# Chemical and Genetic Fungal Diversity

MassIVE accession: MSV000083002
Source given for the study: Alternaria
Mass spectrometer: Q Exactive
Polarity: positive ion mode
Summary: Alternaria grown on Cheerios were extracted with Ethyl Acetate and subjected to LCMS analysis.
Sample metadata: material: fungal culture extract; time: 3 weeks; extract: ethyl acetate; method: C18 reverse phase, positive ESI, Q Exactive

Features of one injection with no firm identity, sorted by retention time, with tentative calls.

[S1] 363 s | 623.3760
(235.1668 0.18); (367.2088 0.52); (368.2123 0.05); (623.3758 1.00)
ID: Ion C32H56NaO10+, likely [M+Na]+ of C32H56O10; structure open. (p = 0.74).
Peaks: 235.1668 = C13H24NaO2+; 367.2088 = C18H32NaO6+; 623.3758 = C32H56NaO10+ (precursor)

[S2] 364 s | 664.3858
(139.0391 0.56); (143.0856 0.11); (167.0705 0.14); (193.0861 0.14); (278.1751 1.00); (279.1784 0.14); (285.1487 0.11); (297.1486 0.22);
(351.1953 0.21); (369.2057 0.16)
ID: By mass alone: 143.0856 C11H11+, 139.0391 C7H7O3+. Formula candidates: C39H54NO8+ 0.17.

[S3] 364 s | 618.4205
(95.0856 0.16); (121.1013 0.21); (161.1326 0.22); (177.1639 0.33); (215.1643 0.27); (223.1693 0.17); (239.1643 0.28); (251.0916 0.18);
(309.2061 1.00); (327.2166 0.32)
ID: Formula candidates: C32H60NO10+ 0.74. Top candidate: [M+NH4]+ of C32H56O10. If C32H60NO10+: assigned ions: 327.2166 C18H31O5+, 309.2061 C18H29O4+, 251.0916 C13H15O5+, 239.1643 C14H23O3+, 223.1693 C14H23O2+, 215.1643 C12H23O3+, 177.1639 C13H21+, 161.1326 C12H17+, 121.1013 C9H13+, 95.0856 C7H11+.

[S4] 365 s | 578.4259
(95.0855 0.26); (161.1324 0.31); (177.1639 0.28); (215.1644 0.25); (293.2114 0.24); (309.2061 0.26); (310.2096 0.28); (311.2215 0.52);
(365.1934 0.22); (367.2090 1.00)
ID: Tentative composition C30H60NO9+. Another ion of the same compound would help confirm this. (p = 0.86).
Peaks: 95.0855 = C7H11+; 161.1324 = C12H17+; 177.1639 = C13H21+; 215.1644 = C12H23O3+; 293.2114 = C18H29O3+; 309.2061 = C18H29O4+; 311.2215 = C18H31O4+

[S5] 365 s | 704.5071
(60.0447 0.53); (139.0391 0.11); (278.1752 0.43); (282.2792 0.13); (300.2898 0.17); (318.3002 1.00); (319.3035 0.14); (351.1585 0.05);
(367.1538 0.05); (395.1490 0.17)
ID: By mass alone: 139.0391 C7H7O3+, 60.0447 C2H6NO+.

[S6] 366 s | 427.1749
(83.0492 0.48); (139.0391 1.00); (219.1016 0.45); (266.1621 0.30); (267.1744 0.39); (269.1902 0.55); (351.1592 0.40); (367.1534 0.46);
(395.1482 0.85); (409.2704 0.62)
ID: Ion C24H27O7+, likely [M+H]+ of C24H26O7; structure open. (p = 0.82).
Peaks: 83.0492 = C5H7O+; 139.0391 = C7H7O3+; 219.1016 = C13H15O3+; 267.1744 = C19H23O+; 351.1592 = C22H23O4+ (loss of C2H4O3); 367.1534 = C22H23O5+ (loss of C2H4O2); 395.1482 = C23H23O6+ (loss of CH4O)

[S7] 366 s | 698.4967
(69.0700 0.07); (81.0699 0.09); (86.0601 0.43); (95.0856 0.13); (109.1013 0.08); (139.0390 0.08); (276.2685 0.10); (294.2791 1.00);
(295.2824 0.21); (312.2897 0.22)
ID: By mass alone: 139.0390 C7H7O3+, 109.1013 C8H13+, 95.0856 C7H11+, 86.0601 C4H8NO+, 81.0699 C6H9+, 69.0700 C5H9+. Formula candidates: C42H68NO7+ 0.17.

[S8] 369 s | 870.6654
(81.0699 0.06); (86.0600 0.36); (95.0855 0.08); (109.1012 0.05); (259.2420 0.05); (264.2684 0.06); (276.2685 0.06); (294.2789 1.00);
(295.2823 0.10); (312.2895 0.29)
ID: By mass alone: 109.1012 C8H13+, 95.0855 C7H11+, 86.0600 C4H8NO+, 81.0699 C6H9+.

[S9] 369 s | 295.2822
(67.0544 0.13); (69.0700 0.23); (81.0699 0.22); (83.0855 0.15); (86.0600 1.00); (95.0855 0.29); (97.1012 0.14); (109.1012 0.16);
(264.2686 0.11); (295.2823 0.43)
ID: Tentative composition C19H36NO+. What was isolated is the M+1 isotope of that ion. (p = 0.54)

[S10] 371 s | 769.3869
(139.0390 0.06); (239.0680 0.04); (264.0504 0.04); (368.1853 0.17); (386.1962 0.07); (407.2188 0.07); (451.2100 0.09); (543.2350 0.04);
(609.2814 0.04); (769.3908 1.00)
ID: By mass alone: 139.0390 C7H7O3+.

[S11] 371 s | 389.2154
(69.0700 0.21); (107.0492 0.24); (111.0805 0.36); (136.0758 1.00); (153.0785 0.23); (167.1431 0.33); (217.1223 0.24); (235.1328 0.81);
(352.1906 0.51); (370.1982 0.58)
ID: By mass alone: 167.1431 C11H19O+, 136.0758 C8H10NO+, 111.0805 C7H11O+, 107.0492 C7H7O+, 69.0700 C5H9+.

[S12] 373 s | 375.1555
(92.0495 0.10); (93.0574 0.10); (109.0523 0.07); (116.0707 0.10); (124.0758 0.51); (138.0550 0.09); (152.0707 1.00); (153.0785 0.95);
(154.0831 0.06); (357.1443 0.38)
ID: Tentative composition C22H24NaO4+. Another ion of the same compound would help confirm this. Much of the strong signal is not assigned to this ion.

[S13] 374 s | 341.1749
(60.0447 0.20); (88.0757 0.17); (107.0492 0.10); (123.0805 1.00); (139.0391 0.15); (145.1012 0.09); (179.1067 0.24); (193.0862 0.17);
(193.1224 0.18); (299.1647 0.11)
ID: Tentative composition C21H25O4+. (p = 0.82).
Peaks: 107.0492 = C7H7O+; 123.0805 = C8H11O+; 139.0391 = C7H7O3+; 145.1012 = C11H13+; 179.1067 = C11H15O2+; 193.0862 = C11H13O3+; 193.1224 = C12H17O2+; 299.1647 = C19H23O3+ (loss of C2H2O)

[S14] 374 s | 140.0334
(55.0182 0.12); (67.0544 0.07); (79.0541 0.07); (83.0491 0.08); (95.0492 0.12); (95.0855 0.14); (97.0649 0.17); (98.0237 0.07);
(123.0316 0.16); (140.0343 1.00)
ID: Mass differences fit C2H2O to 98.0237. By mass alone: 98.0237 C4H4NO2+, 55.0182 C3H3O+.

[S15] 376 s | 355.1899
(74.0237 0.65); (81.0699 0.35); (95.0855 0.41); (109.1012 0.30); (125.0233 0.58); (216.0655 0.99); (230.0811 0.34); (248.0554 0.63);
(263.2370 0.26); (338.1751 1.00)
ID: Tentative composition C22H27O4+.
